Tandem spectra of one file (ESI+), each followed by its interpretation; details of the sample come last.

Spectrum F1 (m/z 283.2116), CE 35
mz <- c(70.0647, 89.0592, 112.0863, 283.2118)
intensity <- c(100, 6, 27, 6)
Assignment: Candidate ion formulas, none certain: C14H27N4O2+, score 0.68. Assuming C14H27N4O2+: fragments: 112.0863 C5H10N3+, 70.0647 C4H8N+. Eluted at 3.5 min.

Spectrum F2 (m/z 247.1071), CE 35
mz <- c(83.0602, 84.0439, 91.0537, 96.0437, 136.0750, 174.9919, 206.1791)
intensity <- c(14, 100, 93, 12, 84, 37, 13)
assignment <- c("C4H7N2+ loss of C9H8O3", "C4H6NO+ loss of C9H9NO2", "C7H7+ loss of C6H8N2O3", "C5H6NO+ loss of C8H9NO2", "C8H10NO+ loss of C5H5NO2", NA, NA)
Assignment: Tentatively Antineoplaston A10, O=C1CCC(NC(=O)Cc2ccccc2)C(=O)N1 (C13H14N2O3, [M+H]+). Class: Carboxylic acids and derivatives. Confidence 0.64. Eluted at 3.5 min.
Ranked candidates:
Antineoplaston A10, O=C1CCC(NC(=O)Cc2ccccc2)C(=O)N1 as [M+H]+ 64%
Phenylacetylglutamine, NC(=O)CCC(NC(=O)Cc1ccccc1)C(=O)O as [M+H-H2O]+ 26%
O=C1CCC(NC(=O)C2=CCC=CC=C2)C(=O)N1 as [M+H]+ 4%
none of these 6%

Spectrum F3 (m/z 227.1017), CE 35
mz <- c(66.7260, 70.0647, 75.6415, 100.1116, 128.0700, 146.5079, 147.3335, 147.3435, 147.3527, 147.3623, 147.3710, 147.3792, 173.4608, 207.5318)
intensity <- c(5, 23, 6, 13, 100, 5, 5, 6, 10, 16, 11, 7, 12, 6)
assignment <- c(NA, "C4H8N+ loss of C6H7NO4", NA, NA, "C6H10NO2+ loss of C4H5NO2", NA, NA, NA, NA, NA, NA, NA, NA, NA)
Assignment: Ion C10H15N2O4+, likely [M+H]+ of C10H14N2O4; structure open. Class: Carboxylic acids and derivatives. Confidence 0.76. Eluted at 3.5 min.

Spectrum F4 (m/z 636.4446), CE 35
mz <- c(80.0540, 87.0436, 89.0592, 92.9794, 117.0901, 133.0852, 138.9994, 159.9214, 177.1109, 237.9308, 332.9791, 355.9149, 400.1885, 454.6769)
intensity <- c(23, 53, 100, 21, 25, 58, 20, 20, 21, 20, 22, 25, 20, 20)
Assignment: Not annotated. Eluted at 3.6 min.

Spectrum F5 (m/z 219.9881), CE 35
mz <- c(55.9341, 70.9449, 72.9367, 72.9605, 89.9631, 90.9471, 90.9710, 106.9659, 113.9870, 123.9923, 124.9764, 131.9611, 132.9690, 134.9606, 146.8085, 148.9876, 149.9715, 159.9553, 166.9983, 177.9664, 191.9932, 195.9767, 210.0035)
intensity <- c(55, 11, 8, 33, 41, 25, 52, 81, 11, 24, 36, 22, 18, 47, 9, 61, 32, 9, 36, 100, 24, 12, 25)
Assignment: Likely inorganic or metal-containing ion. Confidence 0.80. Eluted at 3.6 min.

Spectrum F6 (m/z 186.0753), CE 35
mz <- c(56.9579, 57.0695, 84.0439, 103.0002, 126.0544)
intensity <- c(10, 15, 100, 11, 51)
assignment <- c(NA, "C4H9+ loss of C4H3NO4", "C4H6NO+ loss of C4H6O3", NA, "C6H8NO2+ loss of C2H4O2")
Assignment: Ion C8H12NO4+, likely [M+H]+ of C8H11NO4; structure open. Confidence 0.76. Eluted at 3.7 min.

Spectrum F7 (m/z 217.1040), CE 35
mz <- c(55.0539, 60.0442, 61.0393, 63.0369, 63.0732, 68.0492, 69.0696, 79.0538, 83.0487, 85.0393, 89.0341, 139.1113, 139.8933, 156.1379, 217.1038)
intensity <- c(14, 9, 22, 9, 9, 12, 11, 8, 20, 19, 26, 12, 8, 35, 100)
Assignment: No annotation. Eluted at 3.7 min.

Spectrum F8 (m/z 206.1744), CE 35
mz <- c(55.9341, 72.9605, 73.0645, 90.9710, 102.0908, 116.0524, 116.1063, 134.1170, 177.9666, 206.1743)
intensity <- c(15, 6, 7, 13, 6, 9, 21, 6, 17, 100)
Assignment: Tentative composition C10H24NO3+. Eluted at 3.7 min.

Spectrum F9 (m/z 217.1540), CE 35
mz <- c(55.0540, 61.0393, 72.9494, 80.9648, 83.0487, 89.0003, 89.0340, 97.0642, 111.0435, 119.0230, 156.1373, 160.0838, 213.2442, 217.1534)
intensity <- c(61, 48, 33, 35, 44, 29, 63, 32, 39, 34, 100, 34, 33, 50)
assignment <- c("C4H7+ loss of C6H14N2O3", NA, NA, NA, "C5H7O+ loss of C5H14N2O2", NA, "C2H5N2O2+ loss of C8H16O", "C6H9O+ loss of C4H12N2O2", "C6H7O2+ loss of C4H14N2O", NA, "C9H18NO+ loss of CH3NO2", NA, NA, "C10H21N2O3+ (precursor)")
Assignment: Ion formula C10H21N2O3+; adduct and structure open. A better scan would help confirm this. Confidence 0.95. Eluted at 3.7 min.

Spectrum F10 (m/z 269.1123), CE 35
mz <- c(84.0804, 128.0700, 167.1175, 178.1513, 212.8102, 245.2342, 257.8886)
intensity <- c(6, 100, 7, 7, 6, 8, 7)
assignment <- c("C5H10N+ loss of C7H7NO5", "C6H10NO2+ loss of C6H7NO3", "C9H15N2O+ loss of C3H2O4", NA, NA, NA, NA)
Assignment: Tentative composition C12H17N2O5+. Class: Carboxylic acids and derivatives. Confidence 0.71. Eluted at 3.7 min.

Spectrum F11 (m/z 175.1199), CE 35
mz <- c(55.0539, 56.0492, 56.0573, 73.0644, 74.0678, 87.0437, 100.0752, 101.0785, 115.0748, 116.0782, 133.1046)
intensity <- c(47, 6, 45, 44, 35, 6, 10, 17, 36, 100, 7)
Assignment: No annotation. The spectrum may be mixed. Eluted at 3.8 min.

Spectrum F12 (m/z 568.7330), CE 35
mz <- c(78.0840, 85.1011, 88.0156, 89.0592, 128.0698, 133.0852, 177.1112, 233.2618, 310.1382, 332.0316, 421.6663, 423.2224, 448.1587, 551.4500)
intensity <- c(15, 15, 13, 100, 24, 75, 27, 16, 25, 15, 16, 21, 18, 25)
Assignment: Unknown. The spectrum may be mixed. Eluted at 3.8 min.

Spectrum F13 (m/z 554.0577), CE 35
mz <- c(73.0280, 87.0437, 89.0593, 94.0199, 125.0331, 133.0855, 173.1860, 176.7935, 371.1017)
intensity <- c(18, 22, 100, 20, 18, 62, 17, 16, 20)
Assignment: Unassigned. The spectrum may be mixed. Eluted at 3.8 min.

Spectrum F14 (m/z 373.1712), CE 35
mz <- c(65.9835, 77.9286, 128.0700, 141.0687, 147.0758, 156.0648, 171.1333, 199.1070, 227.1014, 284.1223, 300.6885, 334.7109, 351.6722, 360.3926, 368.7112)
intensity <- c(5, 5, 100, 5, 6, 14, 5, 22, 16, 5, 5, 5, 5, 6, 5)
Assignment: Candidate ion formulas, none certain: C15H25N4O7+, score 0.08. Eluted at 3.9 min.

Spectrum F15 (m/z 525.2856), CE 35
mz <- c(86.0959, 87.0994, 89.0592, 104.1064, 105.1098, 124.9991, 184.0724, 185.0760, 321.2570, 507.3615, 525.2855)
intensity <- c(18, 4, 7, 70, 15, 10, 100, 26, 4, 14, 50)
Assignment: Unknown. The spectrum may be mixed. Eluted at 4.0 min.

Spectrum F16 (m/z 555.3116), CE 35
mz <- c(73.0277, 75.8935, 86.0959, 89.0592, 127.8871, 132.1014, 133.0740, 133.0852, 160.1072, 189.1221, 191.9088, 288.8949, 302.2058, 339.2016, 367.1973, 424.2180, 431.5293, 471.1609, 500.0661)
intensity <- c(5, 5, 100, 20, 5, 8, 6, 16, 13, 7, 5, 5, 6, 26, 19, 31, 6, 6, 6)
assignment <- c("C3H5O2+", NA, "C5H12N+", "C4H9O2+", NA, "C6H14NO2+", NA, "C6H13O3+", "C6H14N3O2+", "C8H17N2O3+", NA, NA, "C14H28N3O4+", "C16H27N4O4+", "C19H29NO6+•", NA, NA, NA, NA)
Assignment: Tentative composition C25H43N6O8+. Another ion of the same compound would help confirm this. Confidence 0.86. Eluted at 4.1 min.

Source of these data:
Source: Homo sapiens
Acquired on: Obitrap ID-X Tribrid
Decomposition stage: Fresh
Clinical group: deceased body donor
Time: 2-10 days (fresh, pre-placement)
Material: tibial bone
Method: HILIC, positive ESI, metabolomics
Study: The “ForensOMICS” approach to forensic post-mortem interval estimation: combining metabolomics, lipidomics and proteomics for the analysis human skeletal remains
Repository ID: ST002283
